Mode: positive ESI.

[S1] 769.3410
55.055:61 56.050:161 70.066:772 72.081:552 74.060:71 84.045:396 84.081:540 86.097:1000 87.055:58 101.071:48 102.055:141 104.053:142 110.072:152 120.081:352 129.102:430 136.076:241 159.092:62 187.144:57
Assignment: Small ions: 159.092 C10H11N2+, 136.076 C8H10NO+, 129.102 C6H13N2O+, 120.081 C8H10N+, 102.055 C4H8NO2+, 87.055 C3H7N2O+, 86.097 C5H12N+, 84.081 C5H10N+, 84.045 C4H6NO+, 74.060 C3H8NO+, 72.081 C4H10N+, 70.066 C4H8N+, 56.050 C3H6N+, 55.055 C4H7+. Possible markers: 136.076 (tyrosine immonium), 120.081 (phenylalanine immonium), 86.097 (leucine or isoleucine immonium). tR 5.4 min.

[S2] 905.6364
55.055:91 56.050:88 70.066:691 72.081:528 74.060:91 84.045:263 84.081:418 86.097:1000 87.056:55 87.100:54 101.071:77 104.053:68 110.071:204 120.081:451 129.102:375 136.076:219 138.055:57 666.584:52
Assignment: Small ions: 136.076 C8H10NO+, 129.102 C6H13N2O+, 120.081 C8H10N+, 110.071 C5H8N3+, 101.071 C4H9N2O+, 87.056 C3H7N2O+, 86.097 C5H12N+, 84.081 C5H10N+, 84.045 C4H6NO+, 74.060 C3H8NO+, 72.081 C4H10N+, 70.066 C4H8N+, 56.050 C3H6N+, 55.055 C4H7+. Possible markers: 136.076 (tyrosine immonium), 120.081 (phenylalanine immonium), 110.071 (histidine immonium). tR 5.8 min.

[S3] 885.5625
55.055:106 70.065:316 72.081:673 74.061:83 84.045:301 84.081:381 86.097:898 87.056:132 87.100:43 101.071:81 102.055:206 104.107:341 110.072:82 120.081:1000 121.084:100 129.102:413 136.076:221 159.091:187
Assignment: Small ions: 159.091 C10H11N2+, 136.076 C8H10NO+, 129.102 C6H13N2O+, 120.081 C8H10N+, 104.107 C5H14NO+, 102.055 C4H8NO2+, 101.071 C4H9N2O+, 87.056 C3H7N2O+, 86.097 C5H12N+, 84.081 C5H10N+, 84.045 C4H6NO+, 74.061 C3H8NO+, 72.081 C4H10N+, 70.065 C4H8N+, 55.055 C4H7+. Possible markers: 159.091 (tryptophan immonium), 136.076 (tyrosine immonium), 120.081 (phenylalanine immonium). tR 6.0 min.

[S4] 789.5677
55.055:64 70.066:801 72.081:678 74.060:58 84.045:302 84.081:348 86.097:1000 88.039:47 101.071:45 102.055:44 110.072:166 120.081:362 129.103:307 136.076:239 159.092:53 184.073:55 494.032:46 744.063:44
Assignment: Small ions: 159.092 C10H11N2+, 136.076 C8H10NO+, 129.103 C6H13N2O+, 120.081 C8H10N+, 86.097 C5H12N+, 84.081 C5H10N+, 84.045 C4H6NO+, 74.060 C3H8NO+, 72.081 C4H10N+, 70.066 C4H8N+, 55.055 C4H7+. Possible markers: 136.076 (tyrosine immonium), 120.081 (phenylalanine immonium), 84.081 (lysine or pipecolate immonium). tR 5.4 min.

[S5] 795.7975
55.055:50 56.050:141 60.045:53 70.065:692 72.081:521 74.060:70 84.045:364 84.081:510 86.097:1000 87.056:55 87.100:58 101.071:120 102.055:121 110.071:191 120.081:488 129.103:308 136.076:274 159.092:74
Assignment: Small ions: 159.092 C10H11N2+, 136.076 C8H10NO+, 129.103 C6H13N2O+, 120.081 C8H10N+, 110.071 C5H8N3+, 102.055 C4H8NO2+, 101.071 C4H9N2O+, 87.056 C3H7N2O+, 86.097 C5H12N+, 84.081 C5H10N+, 84.045 C4H6NO+, 74.060 C3H8NO+, 72.081 C4H10N+, 70.065 C4H8N+, 60.045 C2H6NO+, 56.050 C3H6N+, 55.055 C4H7+. Possible markers: 136.076 (tyrosine immonium), 120.081 (phenylalanine immonium), 110.071 (histidine immonium). tR 5.4 min.

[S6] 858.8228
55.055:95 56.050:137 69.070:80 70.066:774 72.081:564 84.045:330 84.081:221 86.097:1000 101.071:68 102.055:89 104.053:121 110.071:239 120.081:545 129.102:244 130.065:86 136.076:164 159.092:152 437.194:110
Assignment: Small ions: 159.092 C10H11N2+, 136.076 C8H10NO+, 130.065 C9H8N+, 129.102 C6H13N2O+, 120.081 C8H10N+, 110.071 C5H8N3+, 102.055 C4H8NO2+, 101.071 C4H9N2O+, 86.097 C5H12N+, 84.081 C5H10N+, 84.045 C4H6NO+, 72.081 C4H10N+, 70.066 C4H8N+, 69.070 C5H9+, 56.050 C3H6N+, 55.055 C4H7+. Possible markers: 159.092 (tryptophan immonium), 136.076 (tyrosine immonium), 120.081 (phenylalanine immonium). tR 5.6 min.

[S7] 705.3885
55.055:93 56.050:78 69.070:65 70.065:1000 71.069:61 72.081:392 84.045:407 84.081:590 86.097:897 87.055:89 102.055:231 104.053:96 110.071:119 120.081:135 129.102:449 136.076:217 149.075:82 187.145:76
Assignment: Small ions: 129.102 C6H13N2O+, 120.081 C8H10N+, 110.071 C5H8N3+, 102.055 C4H8NO2+, 87.055 C3H7N2O+, 86.097 C5H12N+, 84.081 C5H10N+, 84.045 C4H6NO+, 72.081 C4H10N+, 70.065 C4H8N+, 69.070 C5H9+, 56.050 C3H6N+, 55.055 C4H7+. Possible markers: 86.097 (leucine or isoleucine immonium), 84.081 (lysine or pipecolate immonium), 84.045 (glutamate or glutamine fragment). tR 5.5 min.

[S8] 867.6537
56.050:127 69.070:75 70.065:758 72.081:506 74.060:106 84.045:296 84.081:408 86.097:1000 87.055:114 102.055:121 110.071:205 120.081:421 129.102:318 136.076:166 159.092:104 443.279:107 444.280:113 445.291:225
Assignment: Small ions: 159.092 C10H11N2+, 136.076 C8H10NO+, 129.102 C6H13N2O+, 120.081 C8H10N+, 110.071 C5H8N3+, 102.055 C4H8NO2+, 87.055 C3H7N2O+, 86.097 C5H12N+, 84.081 C5H10N+, 84.045 C4H6NO+, 74.060 C3H8NO+, 72.081 C4H10N+, 70.065 C4H8N+, 69.070 C5H9+, 56.050 C3H6N+. Possible markers: 136.076 (tyrosine immonium), 120.081 (phenylalanine immonium), 110.071 (histidine immonium). tR 5.4 min.

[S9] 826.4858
70.065:193 [C4H8N+] 72.081:185 [C4H10N+] 84.045:86 [C4H6NO+] 84.081:125 [C5H10N+] 86.097:420 [C5H12N+] 104.107:1000 [C5H14NO+] 105.110:40 110.071:28 120.081:103 [C8H10N+] 129.102:86 [C6H13N2O+] 136.076:76 [C8H10NO+] 146.982:141 184.074:27 483.249:101 507.250:76 531.251:26 542.323:78 566.323:29
Assignment: Best ion formula, uncertain: C46H64N7O7+. tR 6.1 min.

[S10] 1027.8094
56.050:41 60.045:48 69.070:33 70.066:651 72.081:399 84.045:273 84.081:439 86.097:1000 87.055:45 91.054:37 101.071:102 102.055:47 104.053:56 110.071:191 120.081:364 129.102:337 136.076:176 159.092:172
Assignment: Small ions: 159.092 C10H11N2+, 136.076 C8H10NO+, 129.102 C6H13N2O+, 120.081 C8H10N+, 110.071 C5H8N3+, 101.071 C4H9N2O+, 86.097 C5H12N+, 84.081 C5H10N+, 84.045 C4H6NO+, 72.081 C4H10N+, 70.066 C4H8N+. Possible markers: 159.092 (tryptophan immonium), 136.076 (tyrosine immonium), 120.081 (phenylalanine immonium). tR 5.3 min.

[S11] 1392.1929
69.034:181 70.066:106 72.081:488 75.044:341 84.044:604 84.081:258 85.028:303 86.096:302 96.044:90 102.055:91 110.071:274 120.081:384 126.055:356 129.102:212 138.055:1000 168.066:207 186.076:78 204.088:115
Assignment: Small ions: 168.066 C8H10NO3+, 138.055 C7H8NO2+, 129.102 C6H13N2O+, 120.081 C8H10N+, 110.071 C5H8N3+, 102.055 C4H8NO2+, 86.096 C5H12N+, 85.028 C4H5O2+, 84.081 C5H10N+, 84.044 C4H6NO+, 75.044 C3H7O2+, 72.081 C4H10N+, 70.066 C4H8N+, 69.034 C4H5O+. Possible markers: 120.081 (phenylalanine immonium), 110.071 (histidine immonium), 86.096 (leucine or isoleucine immonium). tR 5.4 min.

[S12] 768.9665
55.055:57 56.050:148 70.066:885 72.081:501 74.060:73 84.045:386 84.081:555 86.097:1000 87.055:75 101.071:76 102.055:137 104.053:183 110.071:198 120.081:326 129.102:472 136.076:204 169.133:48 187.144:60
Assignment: Small ions: 136.076 C8H10NO+, 129.102 C6H13N2O+, 120.081 C8H10N+, 110.071 C5H8N3+, 102.055 C4H8NO2+, 101.071 C4H9N2O+, 87.055 C3H7N2O+, 86.097 C5H12N+, 84.081 C5H10N+, 84.045 C4H6NO+, 74.060 C3H8NO+, 72.081 C4H10N+, 70.066 C4H8N+, 56.050 C3H6N+, 55.055 C4H7+. Possible markers: 136.076 (tyrosine immonium), 120.081 (phenylalanine immonium), 110.071 (histidine immonium). tR 5.5 min.

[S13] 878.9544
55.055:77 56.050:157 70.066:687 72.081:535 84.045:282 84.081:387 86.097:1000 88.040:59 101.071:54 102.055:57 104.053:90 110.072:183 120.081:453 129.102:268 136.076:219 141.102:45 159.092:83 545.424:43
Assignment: Small ions: 159.092 C10H11N2+, 136.076 C8H10NO+, 120.081 C8H10N+, 102.055 C4H8NO2+, 101.071 C4H9N2O+, 88.040 C3H6NO2+, 86.097 C5H12N+, 84.081 C5H10N+, 84.045 C4H6NO+, 72.081 C4H10N+, 70.066 C4H8N+, 56.050 C3H6N+, 55.055 C4H7+. Possible markers: 136.076 (tyrosine immonium), 120.081 (phenylalanine immonium), 86.097 (leucine or isoleucine immonium). tR 5.7 min.

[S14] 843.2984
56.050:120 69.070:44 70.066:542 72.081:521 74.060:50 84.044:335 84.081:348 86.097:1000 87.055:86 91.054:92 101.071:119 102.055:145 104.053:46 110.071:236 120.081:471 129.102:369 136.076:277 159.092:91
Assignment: Small ions: 159.092 C10H11N2+, 136.076 C8H10NO+, 129.102 C6H13N2O+, 120.081 C8H10N+, 110.071 C5H8N3+, 102.055 C4H8NO2+, 101.071 C4H9N2O+, 91.054 C7H7+, 87.055 C3H7N2O+, 86.097 C5H12N+, 84.081 C5H10N+, 84.044 C4H6NO+, 72.081 C4H10N+, 70.066 C4H8N+, 56.050 C3H6N+. Possible markers: 136.076 (tyrosine immonium), 120.081 (phenylalanine immonium), 110.071 (histidine immonium). tR 5.4 min.

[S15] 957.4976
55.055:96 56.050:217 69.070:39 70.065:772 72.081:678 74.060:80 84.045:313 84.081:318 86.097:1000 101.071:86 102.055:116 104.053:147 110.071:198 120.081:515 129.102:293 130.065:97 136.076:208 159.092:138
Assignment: Small ions: 159.092 C10H11N2+, 136.076 C8H10NO+, 130.065 C9H8N+, 120.081 C8H10N+, 110.071 C5H8N3+, 102.055 C4H8NO2+, 101.071 C4H9N2O+, 86.097 C5H12N+, 84.081 C5H10N+, 84.045 C4H6NO+, 74.060 C3H8NO+, 72.081 C4H10N+, 70.065 C4H8N+, 56.050 C3H6N+, 55.055 C4H7+. Possible markers: 136.076 (tyrosine immonium), 120.081 (phenylalanine immonium), 110.071 (histidine immonium). tR 5.6 min.
